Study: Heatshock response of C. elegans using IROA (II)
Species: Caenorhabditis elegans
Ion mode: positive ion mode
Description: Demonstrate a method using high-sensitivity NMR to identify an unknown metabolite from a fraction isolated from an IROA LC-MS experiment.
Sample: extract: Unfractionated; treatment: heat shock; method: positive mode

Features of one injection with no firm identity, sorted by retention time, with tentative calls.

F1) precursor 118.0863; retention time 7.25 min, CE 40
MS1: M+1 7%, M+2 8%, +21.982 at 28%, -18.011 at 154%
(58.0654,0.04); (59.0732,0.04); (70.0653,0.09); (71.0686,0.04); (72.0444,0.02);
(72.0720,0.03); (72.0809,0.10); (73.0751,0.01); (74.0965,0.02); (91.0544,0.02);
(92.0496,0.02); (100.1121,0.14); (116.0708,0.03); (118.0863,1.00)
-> The ion is C5H12NO2+. Likely class: Carboxylic acids and derivatives. (p = 1.00).
Assigned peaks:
- 58.0654 C3H8N+ (loss of C2H4O2)
- 70.0653 C4H8N+ (loss of CH4O2)
- 72.0444 C3H6NO+ (loss of C2H6O)
- 72.0809 C4H10N+ (loss of CH2O2)
- 74.0965 C4H12N+ (loss of CO2)
- 118.0863 C5H12NO2+ precursor

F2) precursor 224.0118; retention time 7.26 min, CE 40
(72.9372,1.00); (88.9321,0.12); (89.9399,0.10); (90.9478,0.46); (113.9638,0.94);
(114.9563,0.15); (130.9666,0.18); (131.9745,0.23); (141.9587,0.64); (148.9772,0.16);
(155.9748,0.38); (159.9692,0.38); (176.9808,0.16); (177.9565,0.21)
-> Reads as inorganic or metal-containing ion. (p = 0.80) The spectrum may be mixed.

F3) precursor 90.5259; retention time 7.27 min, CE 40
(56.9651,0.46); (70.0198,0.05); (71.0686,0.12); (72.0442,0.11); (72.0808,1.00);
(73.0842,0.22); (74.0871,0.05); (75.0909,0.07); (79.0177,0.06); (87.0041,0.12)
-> No confident formula. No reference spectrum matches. The spectrum may be mixed.

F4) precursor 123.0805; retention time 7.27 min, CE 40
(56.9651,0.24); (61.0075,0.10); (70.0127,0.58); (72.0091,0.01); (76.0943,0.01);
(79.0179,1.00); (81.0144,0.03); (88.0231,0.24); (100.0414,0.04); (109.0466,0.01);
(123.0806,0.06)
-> Ion C8H11O+, likely [M+H]+ of C8H10O; structure open. Some main peaks are unassigned, so the spectrum may be mixed. The spectrum may be mixed.

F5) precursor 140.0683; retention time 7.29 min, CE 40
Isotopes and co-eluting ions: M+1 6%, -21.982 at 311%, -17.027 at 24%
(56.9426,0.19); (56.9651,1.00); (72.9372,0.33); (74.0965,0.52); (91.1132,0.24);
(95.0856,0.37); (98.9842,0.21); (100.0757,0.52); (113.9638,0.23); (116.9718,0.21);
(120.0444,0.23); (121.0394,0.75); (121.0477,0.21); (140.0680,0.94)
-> The ion is C5H11NNaO2+. This ion alone may not settle the call. Some main peaks are unassigned, so the spectrum may be mixed.

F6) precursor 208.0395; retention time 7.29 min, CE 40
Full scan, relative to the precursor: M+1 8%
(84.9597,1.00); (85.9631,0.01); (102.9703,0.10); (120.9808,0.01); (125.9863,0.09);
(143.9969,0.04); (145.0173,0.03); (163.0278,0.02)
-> Reads as inorganic or metal-containing ion. (p = 0.80)

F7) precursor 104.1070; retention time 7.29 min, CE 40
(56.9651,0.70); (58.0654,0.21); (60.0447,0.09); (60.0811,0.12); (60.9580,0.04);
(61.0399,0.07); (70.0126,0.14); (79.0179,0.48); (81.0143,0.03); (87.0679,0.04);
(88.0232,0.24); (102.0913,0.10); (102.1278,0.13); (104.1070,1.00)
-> Neutral losses: C2H6O to 58.0654. By mass alone: 102.0913 C5H12NO+, 60.0811 C3H10N+, 60.0447 C2H6NO+, 58.0654 C3H8N+. No confident formula. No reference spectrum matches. The spectrum may be mixed.

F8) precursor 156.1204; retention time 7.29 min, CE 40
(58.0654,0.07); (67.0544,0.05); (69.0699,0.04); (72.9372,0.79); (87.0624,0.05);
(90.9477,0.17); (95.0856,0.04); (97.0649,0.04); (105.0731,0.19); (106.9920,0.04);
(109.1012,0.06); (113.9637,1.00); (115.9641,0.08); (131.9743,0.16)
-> No confident formula. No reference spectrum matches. The spectrum may be mixed.

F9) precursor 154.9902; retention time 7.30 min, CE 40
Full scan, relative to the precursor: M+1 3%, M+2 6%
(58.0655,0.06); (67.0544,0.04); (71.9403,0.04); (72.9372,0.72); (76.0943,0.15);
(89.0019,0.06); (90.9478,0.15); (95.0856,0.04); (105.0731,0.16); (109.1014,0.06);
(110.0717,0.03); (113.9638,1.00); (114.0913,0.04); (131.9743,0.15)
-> Reads as inorganic or metal-containing ion. (p = 0.80)

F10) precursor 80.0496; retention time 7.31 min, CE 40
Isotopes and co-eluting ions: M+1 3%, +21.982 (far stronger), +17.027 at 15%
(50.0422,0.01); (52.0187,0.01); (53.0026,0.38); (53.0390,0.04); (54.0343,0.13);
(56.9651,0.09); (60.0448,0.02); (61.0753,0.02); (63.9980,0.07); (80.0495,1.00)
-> Tentative composition C5H6N+. This spectrum alone may not be enough to confirm it.

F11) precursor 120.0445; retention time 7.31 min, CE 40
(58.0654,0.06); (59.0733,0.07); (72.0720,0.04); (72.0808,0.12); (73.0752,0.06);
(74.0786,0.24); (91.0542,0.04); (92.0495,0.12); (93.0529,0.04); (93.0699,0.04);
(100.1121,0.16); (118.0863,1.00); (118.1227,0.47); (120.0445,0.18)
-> By mass alone: 92.0495 C6H6N+, 58.0654 C3H8N+. No confident formula. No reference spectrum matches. The spectrum may be mixed.

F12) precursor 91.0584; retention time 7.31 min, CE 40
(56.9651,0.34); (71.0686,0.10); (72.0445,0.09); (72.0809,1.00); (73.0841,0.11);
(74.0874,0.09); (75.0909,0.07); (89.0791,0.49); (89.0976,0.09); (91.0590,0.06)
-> Tentative composition C3H8NO2+. What was isolated is the M+1 isotope of that ion. The spectrum may be mixed.

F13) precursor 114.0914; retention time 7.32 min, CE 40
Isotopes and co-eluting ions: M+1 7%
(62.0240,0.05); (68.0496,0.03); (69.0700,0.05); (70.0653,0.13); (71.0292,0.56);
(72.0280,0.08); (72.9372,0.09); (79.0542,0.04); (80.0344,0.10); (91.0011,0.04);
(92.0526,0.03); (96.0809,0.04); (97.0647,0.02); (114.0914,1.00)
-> Ion C6H12NO+, likely [M+H]+ of C6H11NO; structure open.

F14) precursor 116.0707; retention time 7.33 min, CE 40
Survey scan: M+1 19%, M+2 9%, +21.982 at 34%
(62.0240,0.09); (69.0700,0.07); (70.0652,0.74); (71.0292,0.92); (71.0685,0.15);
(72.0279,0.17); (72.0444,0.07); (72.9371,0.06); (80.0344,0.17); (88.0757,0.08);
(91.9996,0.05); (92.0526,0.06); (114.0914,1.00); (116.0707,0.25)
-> Neutral losses: CH2O2 to 70.0652. By mass alone: 88.0757 C4H10NO+, 72.0444 C3H6NO+, 70.0652 C4H8N+, 69.0700 C5H9+. No confident formula. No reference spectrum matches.

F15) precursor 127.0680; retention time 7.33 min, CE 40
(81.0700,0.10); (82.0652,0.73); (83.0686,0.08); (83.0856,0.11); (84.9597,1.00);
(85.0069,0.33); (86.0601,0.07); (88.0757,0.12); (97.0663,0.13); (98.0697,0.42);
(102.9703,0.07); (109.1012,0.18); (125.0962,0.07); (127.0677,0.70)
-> No confident formula. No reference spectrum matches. The spectrum may be mixed.

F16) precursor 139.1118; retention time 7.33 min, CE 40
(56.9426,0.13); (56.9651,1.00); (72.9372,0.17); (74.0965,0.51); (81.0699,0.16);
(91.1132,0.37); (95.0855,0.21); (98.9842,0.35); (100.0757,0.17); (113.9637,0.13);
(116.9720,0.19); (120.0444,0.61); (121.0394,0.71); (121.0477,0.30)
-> Tentative composition C9H15O+. Some main peaks are unassigned, so the spectrum may be mixed. The spectrum may be mixed.

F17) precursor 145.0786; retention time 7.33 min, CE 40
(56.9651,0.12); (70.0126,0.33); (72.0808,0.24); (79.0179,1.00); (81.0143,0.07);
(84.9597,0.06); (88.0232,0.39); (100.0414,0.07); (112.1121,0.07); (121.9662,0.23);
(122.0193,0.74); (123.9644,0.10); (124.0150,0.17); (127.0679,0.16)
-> By mass alone: 72.0808 C4H10N+. No confident formula. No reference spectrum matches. The spectrum may be mixed.

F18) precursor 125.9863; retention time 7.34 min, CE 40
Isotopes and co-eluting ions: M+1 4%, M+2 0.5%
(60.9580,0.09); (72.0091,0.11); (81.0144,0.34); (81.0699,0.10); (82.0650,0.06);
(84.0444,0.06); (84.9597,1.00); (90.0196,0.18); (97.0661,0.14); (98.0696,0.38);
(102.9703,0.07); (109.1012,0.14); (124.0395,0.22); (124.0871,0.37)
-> No confident formula. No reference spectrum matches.

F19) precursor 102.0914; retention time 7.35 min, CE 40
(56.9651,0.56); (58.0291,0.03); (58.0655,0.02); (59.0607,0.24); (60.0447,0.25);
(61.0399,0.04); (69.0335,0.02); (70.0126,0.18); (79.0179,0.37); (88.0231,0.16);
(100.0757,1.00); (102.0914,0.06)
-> The ion is C5H12NO+. Some main peaks are unassigned, so the spectrum may be mixed. The spectrum may be mixed.

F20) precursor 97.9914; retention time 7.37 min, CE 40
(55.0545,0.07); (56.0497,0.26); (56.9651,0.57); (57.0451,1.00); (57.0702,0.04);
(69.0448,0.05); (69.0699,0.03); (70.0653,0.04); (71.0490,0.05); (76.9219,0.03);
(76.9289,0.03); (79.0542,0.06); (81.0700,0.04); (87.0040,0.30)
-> No confident formula. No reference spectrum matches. The spectrum may be mixed.

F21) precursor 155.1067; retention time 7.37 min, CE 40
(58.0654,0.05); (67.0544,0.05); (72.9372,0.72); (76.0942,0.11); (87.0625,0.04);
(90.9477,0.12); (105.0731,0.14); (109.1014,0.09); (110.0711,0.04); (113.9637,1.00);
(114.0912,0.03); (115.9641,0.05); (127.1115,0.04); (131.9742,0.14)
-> Ion C9H15O2+, likely [M+H]+ of C9H14O2; structure open. Some main peaks are unassigned, so the spectrum may be mixed. The spectrum may be mixed.

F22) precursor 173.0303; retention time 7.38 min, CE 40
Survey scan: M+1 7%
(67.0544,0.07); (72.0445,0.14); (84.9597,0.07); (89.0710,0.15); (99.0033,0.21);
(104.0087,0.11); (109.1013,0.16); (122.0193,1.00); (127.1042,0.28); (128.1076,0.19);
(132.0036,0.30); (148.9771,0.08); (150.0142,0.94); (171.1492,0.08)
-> No confident formula. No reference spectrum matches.

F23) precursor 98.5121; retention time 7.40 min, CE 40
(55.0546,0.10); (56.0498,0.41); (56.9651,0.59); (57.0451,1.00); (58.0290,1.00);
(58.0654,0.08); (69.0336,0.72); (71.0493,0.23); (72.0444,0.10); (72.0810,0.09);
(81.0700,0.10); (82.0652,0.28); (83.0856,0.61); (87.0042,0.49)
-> No confident formula. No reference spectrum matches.

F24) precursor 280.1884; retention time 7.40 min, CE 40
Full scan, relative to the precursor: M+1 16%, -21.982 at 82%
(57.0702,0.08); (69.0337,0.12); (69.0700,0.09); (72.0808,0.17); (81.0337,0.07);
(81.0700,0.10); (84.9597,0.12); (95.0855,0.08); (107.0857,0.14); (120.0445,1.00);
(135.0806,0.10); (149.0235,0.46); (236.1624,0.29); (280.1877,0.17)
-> The ion is C14H27NNaO3+. This ion alone may not settle the call.

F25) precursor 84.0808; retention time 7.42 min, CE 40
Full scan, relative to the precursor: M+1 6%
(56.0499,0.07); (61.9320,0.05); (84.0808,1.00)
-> Ion C5H10N+, likely [M+H]+ of C5H9N; structure open. (p = 0.74).
Candidates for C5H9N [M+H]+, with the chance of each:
- Pentanenitrile, CCCCC#N 0.08
- 2-Methylbutyronitrile, CCC(C)C#N 0.06
- other 0.86
Assigned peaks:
- 56.0499 C3H6N+ (loss of C2H4)
- 84.0808 C5H10N+ precursor

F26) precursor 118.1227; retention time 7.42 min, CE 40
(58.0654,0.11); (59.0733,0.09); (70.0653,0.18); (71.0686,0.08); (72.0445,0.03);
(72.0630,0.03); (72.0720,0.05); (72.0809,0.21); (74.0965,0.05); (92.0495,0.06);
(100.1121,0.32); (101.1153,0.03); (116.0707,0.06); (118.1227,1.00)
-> Tentatively N,N-Diethylethanolamine, CCN(CC)CCO (C6H15NO, [M+H]+). Likely class: Organonitrogen compounds. (p = 0.61) The spectrum may be mixed.
Candidates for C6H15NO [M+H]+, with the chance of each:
- N,N-Diethylethanolamine, CCN(CC)CCO 0.61
- other 0.39
Assigned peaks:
- 58.0654 C3H8N+ (loss of C3H8O)
- 70.0653 C4H8N+ (loss of C2H8O)
- 72.0809 C4H10N+ (loss of C2H6O)
- 74.0965 C4H12N+ (loss of C2H4O)
- 100.1121 C6H14N+ (loss of H2O)
- 118.1227 C6H16NO+ precursor

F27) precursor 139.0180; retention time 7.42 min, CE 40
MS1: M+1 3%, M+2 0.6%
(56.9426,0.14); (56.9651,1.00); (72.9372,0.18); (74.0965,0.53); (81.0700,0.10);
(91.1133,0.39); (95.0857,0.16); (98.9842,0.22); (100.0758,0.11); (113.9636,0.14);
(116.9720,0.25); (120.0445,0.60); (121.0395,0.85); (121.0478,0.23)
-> No confident formula. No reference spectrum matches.

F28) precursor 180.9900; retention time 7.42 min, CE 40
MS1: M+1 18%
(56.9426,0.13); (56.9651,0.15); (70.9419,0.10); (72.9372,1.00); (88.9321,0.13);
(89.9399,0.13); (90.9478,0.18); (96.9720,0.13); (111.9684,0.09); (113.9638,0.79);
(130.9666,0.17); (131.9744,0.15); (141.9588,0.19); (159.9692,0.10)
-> Reads as inorganic or metal-containing ion. (p = 0.80)

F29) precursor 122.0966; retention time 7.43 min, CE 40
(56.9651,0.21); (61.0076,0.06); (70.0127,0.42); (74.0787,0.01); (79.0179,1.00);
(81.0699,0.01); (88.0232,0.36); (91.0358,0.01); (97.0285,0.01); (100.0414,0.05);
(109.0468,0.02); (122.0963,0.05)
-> Tentative composition C8H12N+. This spectrum alone may not be enough to confirm it. Some main peaks are unassigned, so the spectrum may be mixed. The spectrum may be mixed.
